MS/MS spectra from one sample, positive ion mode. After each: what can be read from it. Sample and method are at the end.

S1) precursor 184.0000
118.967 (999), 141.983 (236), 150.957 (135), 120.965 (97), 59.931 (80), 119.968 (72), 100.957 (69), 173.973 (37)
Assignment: Likely inorganic or metal-containing ion. Estimated probability 0.80. RT = 5.2 min

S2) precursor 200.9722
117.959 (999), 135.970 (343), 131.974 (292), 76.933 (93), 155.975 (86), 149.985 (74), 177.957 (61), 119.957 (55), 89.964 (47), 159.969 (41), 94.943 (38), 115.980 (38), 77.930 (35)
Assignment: Likely inorganic or metal-containing ion. Estimated probability 0.80. RT = 10.2 min

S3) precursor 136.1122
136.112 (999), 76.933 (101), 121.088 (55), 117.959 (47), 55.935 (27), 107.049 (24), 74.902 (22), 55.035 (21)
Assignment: Ion formula C9H14N+; adduct and structure open. RT = 15.3 min

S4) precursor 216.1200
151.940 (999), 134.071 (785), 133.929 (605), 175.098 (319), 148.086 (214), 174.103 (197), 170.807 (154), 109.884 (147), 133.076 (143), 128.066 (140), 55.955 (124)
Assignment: Formula: undetermined. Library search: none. RT = 13.7 min

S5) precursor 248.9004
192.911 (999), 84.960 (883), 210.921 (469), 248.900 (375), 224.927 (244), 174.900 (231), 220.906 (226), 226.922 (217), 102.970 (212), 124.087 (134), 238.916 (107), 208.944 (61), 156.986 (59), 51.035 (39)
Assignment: Likely inorganic or metal-containing ion. Estimated probability 0.80. RT = 14.4 min

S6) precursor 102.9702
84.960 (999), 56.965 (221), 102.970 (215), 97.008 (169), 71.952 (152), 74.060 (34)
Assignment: Likely inorganic or metal-containing ion. Estimated probability 0.80. RT = 15.1 min

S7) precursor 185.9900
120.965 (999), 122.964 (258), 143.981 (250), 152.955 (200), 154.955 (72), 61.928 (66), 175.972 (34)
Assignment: Likely inorganic or metal-containing ion. Estimated probability 0.80. RT = 4.1 min

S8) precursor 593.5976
310.309 (999, C20H40NO+), 309.326 (287, C20H41N2+), 327.337 (118, C20H43N2O+), 210.027 (67)
Assignment: Tentatively CCCCCCCCCCCCCCCCCC(=O)NCCNC(=O)CCCCCCCCCCCCCCCCC or a related isomer (C38H76N2O2, [M+H]+). Class: Fatty Acyls. Estimated probability 0.52. RT = 5.5 min.
Possible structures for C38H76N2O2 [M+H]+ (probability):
  CCCCCCCCCCCCCCCCCC(=O)NCCNC(=O)CCCCCCCCCCCCCCCCC 0.44
  not listed 0.56

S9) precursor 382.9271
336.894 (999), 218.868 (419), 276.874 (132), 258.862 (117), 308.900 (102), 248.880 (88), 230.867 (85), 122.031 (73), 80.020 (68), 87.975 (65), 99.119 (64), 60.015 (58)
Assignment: Likely inorganic or metal-containing ion. Estimated probability 0.80. RT = 13.8 min

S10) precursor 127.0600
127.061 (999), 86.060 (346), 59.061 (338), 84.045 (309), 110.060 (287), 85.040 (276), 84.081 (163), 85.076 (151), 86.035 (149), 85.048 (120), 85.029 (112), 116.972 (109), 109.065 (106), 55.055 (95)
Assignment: Ion formula C4H7N4O+; adduct and structure open. RT = 5.7 min

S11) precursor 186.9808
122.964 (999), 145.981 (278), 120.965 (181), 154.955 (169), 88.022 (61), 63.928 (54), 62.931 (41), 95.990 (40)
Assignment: Likely inorganic or metal-containing ion. Estimated probability 0.80. RT = 4.6 min

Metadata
Instrument: Q Exactive
Study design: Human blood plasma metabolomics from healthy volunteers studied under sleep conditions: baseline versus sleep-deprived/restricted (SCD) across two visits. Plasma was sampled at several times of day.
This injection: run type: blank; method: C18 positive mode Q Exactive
Project: ONR Primary - Human-Plasma
